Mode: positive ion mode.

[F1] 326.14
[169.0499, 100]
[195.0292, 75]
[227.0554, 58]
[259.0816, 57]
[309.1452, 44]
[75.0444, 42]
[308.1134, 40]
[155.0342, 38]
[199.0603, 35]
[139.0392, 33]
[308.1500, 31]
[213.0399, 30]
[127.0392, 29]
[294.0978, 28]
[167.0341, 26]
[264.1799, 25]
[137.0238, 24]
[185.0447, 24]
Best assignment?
Low-mass fragments fit 169.0499 C8H9O4+, 155.0342 C7H7O4+, 139.0392 C7H7O3+, 127.0392 C6H7O3+, 75.0444 C3H7O2+. No confident formula. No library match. tR 3.5 min.

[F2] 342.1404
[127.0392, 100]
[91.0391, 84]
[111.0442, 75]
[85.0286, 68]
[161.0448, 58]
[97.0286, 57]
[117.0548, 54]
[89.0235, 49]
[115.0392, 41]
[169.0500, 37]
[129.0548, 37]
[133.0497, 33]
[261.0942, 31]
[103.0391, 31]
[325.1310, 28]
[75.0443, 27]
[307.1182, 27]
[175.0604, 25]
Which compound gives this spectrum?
Low-mass fragments fit 161.0448 C6H9O5+, 133.0497 C5H9O4+, 129.0548 C6H9O3+, 127.0392 C6H7O3+, 117.0548 C5H9O3+, 115.0392 C5H7O3+, 111.0442 C6H7O2+, 103.0391 C4H7O3+, 97.0286 C5H5O2+, 91.0391 C3H7O3+, 89.0235 C3H5O3+, 85.0286 C4H5O2+, 75.0443 C3H7O2+. No confident formula. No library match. tR 3.5 min.

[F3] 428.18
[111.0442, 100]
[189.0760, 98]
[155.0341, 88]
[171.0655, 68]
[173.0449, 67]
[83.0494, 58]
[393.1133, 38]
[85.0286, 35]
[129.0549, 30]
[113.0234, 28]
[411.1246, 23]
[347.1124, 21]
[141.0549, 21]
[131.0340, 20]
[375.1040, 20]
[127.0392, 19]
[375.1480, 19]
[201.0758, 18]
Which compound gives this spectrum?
Low-mass fragments fit 173.0449 C7H9O5+, 171.0655 C8H11O4+, 155.0341 C7H7O4+, 141.0549 C7H9O3+, 131.0340 C5H7O4+, 129.0549 C6H9O3+, 127.0392 C6H7O3+, 113.0234 C5H5O3+, 111.0442 C6H7O2+, 85.0286 C4H5O2+, 83.0494 C5H7O+. No confident formula. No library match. tR 3.7 min.

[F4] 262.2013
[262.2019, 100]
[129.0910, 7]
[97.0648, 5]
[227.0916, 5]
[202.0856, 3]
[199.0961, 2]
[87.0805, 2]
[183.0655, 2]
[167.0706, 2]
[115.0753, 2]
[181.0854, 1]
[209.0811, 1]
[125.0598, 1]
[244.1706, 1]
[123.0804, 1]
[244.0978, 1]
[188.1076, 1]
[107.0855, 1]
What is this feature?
Low-mass fragments fit 129.0910 C7H13O2+, 115.0753 C6H11O2+, 87.0805 C5H11O+. No confident formula. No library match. tR 3.8 min.

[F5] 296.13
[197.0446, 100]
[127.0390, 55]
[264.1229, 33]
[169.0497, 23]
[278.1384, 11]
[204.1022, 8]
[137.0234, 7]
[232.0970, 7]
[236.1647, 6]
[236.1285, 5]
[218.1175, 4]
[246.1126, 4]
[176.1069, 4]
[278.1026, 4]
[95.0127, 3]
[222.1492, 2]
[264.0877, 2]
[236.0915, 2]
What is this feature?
Low-mass fragments fit 127.0390 C6H7O3+. No confident formula. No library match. tR 3.8 min.

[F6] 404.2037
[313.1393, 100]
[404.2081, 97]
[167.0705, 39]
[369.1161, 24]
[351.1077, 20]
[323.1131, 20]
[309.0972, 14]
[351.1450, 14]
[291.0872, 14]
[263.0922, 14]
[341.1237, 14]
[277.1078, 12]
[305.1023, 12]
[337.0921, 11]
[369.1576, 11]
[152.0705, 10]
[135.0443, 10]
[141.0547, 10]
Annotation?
Low-mass fragments fit 167.0705 C9H11O3+, 152.0705 C8H10NO2+, 141.0547 C7H9O3+. No confident formula. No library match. tR 3.9 min.

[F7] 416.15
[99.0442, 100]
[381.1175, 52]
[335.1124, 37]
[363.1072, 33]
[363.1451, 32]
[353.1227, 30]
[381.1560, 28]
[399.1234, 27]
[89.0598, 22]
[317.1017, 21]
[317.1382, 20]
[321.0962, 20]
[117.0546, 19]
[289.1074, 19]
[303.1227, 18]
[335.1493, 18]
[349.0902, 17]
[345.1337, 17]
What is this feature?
Low-mass fragments fit 117.0546 C5H9O3+, 99.0442 C5H7O2+, 89.0598 C4H9O2+. No confident formula. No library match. tR 3.9 min.

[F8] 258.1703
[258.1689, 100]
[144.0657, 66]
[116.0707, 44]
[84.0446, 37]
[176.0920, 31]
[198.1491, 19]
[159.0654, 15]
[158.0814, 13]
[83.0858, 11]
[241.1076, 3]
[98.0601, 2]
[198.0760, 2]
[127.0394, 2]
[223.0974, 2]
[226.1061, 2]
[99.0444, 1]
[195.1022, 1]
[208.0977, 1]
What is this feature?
Low-mass fragments fit 159.0654 C7H11O4+, 158.0814 C7H12NO3+, 144.0657 C6H10NO3+, 116.0707 C5H10NO2+, 84.0446 C4H6NO+, 83.0858 C6H11+. No confident formula. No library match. tR 3.9 min.

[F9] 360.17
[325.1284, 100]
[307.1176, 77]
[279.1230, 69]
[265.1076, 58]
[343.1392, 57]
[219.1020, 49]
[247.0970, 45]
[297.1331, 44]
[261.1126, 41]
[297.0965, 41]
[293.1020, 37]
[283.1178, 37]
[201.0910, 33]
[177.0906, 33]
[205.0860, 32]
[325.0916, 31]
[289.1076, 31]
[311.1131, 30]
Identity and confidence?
No confident formula. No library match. tR 4.0 min.

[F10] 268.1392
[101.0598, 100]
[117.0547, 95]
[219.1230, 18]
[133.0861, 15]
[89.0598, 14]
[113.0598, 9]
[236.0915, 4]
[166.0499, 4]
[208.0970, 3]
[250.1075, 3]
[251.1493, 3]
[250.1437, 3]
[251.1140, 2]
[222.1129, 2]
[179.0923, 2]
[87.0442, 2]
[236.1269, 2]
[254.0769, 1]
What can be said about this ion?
Low-mass fragments fit 133.0861 C6H13O3+, 117.0547 C5H9O3+, 101.0598 C5H9O2+, 89.0598 C4H9O2+. No confident formula. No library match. tR 4.0 min.

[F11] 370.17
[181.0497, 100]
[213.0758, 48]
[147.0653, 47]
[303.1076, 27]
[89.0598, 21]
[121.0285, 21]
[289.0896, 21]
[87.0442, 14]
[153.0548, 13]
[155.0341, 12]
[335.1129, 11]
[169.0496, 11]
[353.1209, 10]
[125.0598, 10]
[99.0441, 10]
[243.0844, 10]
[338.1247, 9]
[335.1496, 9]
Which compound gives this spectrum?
Low-mass fragments fit 169.0496 C8H9O4+, 155.0341 C7H7O4+, 153.0548 C8H9O3+, 147.0653 C6H11O4+, 125.0598 C7H9O2+, 99.0441 C5H7O2+, 89.0598 C4H9O2+, 87.0442 C4H7O2+. No confident formula. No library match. tR 4.0 min.

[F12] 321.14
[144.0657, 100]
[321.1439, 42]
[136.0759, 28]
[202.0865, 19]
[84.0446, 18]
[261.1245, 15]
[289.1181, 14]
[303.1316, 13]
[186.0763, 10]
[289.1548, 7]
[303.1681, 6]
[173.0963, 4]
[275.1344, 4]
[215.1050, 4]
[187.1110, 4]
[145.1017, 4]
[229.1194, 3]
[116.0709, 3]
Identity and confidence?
Low-mass fragments fit 144.0657 C6H10NO3+, 136.0759 C8H10NO+, 84.0446 C4H6NO+. No confident formula. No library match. tR 4.2 min.

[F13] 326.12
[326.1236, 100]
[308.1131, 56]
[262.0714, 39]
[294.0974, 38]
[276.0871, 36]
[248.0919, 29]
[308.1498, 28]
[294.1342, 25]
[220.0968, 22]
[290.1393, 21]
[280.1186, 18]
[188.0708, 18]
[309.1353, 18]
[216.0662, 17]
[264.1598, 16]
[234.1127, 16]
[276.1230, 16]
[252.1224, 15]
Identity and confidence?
No confident formula. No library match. tR 4.2 min.

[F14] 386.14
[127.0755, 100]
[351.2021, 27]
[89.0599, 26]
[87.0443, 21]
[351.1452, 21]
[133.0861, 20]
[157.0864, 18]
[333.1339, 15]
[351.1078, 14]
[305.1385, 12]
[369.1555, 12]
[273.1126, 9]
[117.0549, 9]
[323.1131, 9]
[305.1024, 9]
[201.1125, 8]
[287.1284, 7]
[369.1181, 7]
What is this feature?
Low-mass fragments fit 157.0864 C8H13O3+, 133.0861 C6H13O3+, 127.0755 C7H11O2+, 117.0549 C5H9O3+, 89.0599 C4H9O2+, 87.0443 C4H7O2+. No confident formula. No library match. tR 4.3 min.

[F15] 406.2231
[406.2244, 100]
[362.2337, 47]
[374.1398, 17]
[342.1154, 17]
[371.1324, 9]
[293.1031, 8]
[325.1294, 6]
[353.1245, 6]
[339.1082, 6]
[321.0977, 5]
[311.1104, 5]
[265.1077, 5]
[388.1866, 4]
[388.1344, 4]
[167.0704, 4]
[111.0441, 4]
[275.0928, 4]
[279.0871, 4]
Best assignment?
Low-mass fragments fit 111.0441 C6H7O2+. No confident formula. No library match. tR 4.3 min.

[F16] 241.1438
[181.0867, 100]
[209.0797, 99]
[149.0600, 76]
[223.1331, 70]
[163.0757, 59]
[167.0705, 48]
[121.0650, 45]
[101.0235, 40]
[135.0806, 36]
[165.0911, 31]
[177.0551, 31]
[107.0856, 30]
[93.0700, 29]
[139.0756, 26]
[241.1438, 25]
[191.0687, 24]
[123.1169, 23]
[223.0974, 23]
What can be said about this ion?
Low-mass fragments fit 167.0705 C9H11O3+, 139.0756 C8H11O2+, 135.0806 C9H11O+, 123.1169 C9H15+, 121.0650 C8H9O+, 107.0856 C8H11+, 101.0235 C4H5O3+, 93.0700 C7H9+. No confident formula. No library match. tR 4.4 min.

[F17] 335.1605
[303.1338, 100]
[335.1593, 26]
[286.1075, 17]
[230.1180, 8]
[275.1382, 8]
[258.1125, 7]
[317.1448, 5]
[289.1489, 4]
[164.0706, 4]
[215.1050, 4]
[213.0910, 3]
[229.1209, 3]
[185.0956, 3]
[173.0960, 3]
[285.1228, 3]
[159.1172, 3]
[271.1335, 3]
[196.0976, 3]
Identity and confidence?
Likely calcium adduct ion: CaC17H29NOS+. tR 4.5 min.

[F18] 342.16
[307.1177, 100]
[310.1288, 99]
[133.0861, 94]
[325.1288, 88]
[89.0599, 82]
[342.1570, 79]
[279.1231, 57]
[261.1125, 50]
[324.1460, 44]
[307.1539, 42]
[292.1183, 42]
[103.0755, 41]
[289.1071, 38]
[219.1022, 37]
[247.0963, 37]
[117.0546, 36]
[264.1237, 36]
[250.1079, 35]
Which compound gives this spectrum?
Likely calcium adduct ion: CaC15H28NO5+. tR 4.6 min.

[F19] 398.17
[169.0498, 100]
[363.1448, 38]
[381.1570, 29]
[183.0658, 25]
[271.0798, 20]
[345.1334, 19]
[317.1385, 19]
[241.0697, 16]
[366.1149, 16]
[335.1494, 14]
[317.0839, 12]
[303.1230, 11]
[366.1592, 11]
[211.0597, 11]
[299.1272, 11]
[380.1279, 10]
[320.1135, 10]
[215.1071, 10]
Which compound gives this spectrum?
Likely calcium adduct ion: CaC15H31N2O6Na+. tR 4.6 min.

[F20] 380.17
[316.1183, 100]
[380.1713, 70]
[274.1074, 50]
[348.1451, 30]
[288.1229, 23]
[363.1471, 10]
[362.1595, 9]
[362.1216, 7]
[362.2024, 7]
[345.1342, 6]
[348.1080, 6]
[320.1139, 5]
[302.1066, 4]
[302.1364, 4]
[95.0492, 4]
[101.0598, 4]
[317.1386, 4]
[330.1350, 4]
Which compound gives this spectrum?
No confident formula. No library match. tR 4.6 min.

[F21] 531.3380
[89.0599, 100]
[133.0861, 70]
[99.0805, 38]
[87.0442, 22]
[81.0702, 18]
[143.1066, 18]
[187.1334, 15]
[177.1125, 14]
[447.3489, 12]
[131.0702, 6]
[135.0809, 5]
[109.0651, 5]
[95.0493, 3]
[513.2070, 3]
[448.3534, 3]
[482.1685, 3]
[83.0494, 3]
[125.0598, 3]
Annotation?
Low-mass fragments fit 143.1066 C8H15O2+, 135.0809 C9H11O+, 133.0861 C6H13O3+, 131.0702 C6H11O3+, 99.0805 C6H11O+, 89.0599 C4H9O2+, 87.0442 C4H7O2+, 81.0702 C6H9+. No confident formula. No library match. tR 5.3 min.

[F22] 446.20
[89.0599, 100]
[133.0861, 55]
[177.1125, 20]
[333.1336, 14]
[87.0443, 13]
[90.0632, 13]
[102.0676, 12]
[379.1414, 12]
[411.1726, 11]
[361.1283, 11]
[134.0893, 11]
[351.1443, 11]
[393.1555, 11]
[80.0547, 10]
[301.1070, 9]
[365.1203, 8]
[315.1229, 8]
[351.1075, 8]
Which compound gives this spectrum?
Low-mass fragments fit 133.0861 C6H13O3+, 89.0599 C4H9O2+, 87.0443 C4H7O2+. No confident formula. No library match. tR 5.3 min.

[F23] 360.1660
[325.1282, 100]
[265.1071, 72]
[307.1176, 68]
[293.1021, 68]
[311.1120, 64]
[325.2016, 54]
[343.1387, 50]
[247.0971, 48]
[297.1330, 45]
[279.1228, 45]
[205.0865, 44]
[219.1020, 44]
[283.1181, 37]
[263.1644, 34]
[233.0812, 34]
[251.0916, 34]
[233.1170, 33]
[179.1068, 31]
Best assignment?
No confident formula. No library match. tR 5.4 min.

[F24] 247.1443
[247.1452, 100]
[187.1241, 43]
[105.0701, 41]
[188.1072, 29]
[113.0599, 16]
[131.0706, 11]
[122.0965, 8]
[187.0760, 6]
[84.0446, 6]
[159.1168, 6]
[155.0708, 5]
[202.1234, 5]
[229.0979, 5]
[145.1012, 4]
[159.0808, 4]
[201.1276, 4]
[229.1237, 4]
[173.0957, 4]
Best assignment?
Low-mass fragments fit 159.1168 C12H15+, 145.1012 C11H13+, 122.0965 C8H12N+, 113.0599 C6H9O2+, 105.0701 C8H9+, 84.0446 C4H6NO+. No confident formula. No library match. tR 5.6 min.

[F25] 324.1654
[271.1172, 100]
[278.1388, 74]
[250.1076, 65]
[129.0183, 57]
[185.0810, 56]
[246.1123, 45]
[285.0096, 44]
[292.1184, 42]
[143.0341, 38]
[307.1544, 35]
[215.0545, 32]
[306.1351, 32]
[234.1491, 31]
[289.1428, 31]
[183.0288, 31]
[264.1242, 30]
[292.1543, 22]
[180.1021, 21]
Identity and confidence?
No confident formula. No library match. tR 5.9 min.

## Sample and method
Source given for the study: environmental samples
Instrument: Q Exactive
Study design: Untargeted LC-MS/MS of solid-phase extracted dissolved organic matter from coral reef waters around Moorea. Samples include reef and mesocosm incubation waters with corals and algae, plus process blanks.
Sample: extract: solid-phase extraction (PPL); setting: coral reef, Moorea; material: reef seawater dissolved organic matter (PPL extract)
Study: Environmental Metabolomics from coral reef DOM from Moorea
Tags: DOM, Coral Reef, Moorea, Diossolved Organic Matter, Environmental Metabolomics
